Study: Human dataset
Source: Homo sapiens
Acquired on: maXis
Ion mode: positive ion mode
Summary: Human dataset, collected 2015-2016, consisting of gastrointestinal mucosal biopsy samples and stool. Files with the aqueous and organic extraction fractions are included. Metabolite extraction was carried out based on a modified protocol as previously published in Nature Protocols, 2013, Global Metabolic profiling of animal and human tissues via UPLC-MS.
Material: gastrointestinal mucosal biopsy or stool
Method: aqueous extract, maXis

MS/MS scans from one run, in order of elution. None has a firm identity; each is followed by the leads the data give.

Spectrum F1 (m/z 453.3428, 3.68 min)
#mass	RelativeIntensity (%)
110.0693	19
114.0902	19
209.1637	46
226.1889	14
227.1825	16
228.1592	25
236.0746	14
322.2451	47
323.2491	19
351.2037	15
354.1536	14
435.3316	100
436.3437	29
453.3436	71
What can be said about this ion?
The ion is C24H45N4O4+. A better scan would help confirm this. Estimated probability 0.94.
Fragment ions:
- m/z 114.0902 C6H12NO+
- m/z 209.1637 C12H21N2O+
- m/z 226.1889 C12H24N3O+
- m/z 228.1592 C12H22NO3+
- m/z 322.2451 C18H32N3O2+
- m/z 435.3316 C24H43N4O3+ loss of H2O
- m/z 453.3436 precursor

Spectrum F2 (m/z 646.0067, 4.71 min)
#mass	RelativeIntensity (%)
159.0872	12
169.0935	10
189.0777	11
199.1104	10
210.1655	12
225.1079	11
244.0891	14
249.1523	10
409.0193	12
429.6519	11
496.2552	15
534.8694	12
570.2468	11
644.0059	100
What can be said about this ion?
Unknown.

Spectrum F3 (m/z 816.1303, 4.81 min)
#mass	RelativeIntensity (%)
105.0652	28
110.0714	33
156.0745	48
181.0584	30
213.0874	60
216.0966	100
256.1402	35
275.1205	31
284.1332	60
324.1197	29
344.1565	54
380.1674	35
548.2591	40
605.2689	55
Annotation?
No confident match or formula.

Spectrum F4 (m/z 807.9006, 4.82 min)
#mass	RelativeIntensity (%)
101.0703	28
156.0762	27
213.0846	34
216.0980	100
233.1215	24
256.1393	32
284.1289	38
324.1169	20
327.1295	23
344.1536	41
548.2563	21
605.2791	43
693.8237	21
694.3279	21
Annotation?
Fragments with one fitting formula: 101.0703 C4H9N2O+.

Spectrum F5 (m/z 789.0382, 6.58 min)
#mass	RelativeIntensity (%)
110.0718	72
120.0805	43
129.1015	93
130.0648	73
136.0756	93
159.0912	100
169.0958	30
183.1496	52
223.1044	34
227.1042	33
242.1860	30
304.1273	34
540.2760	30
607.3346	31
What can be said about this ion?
Fragments with one fitting formula: 130.0648 C9H8N+, 120.0805 C8H10N+.

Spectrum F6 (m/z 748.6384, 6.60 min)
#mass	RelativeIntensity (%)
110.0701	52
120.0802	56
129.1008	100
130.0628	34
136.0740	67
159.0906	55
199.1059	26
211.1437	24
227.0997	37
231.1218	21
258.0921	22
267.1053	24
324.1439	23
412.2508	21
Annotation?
Fragments with one fitting formula: 120.0802 C8H10N+.

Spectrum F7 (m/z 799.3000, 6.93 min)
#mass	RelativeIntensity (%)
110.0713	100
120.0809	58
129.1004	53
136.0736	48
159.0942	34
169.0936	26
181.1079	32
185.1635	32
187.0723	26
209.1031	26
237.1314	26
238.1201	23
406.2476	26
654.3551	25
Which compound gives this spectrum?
Fragments with one fitting formula: 120.0809 C8H10N+.

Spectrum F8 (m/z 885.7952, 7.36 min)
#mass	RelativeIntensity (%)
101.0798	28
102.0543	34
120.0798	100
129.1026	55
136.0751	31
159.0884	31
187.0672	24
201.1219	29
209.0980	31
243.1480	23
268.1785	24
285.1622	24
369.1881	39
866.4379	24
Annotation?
Fragments with one fitting formula: 129.1026 C6H13N2O+, 102.0543 C4H8NO2+.

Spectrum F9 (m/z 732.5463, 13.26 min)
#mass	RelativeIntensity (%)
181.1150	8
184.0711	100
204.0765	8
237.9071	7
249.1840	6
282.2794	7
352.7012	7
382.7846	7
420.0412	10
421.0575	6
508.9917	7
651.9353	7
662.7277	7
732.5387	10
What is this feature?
A weak lead: PC 32:1, C40H78NO8P, [M+H]+. Estimated probability 0.56.
Fragment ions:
- m/z 184.0711 C5H15NO4P+
- m/z 204.0765 C8H15NO3P+
- m/z 249.1840 C16H25O2+
- m/z 282.2794 C18H36NO+

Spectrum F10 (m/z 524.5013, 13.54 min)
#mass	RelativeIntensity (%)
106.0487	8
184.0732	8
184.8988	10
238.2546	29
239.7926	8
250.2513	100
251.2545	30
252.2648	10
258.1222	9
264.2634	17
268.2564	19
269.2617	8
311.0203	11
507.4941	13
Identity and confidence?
A weak lead: Cer 33:1;O2, C33H65NO3, [M+H]+.

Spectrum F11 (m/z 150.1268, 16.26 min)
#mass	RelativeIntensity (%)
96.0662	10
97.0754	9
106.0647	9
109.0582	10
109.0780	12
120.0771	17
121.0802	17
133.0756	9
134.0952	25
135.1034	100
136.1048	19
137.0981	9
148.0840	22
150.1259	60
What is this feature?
The ion is C10H16N+. A better scan would help confirm this. Estimated probability 0.97.
Fragment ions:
- m/z 106.0647 C7H8N+ loss of C3H8
- m/z 134.0952 C9H12N+ loss of CH4
- m/z 150.1259 precursor
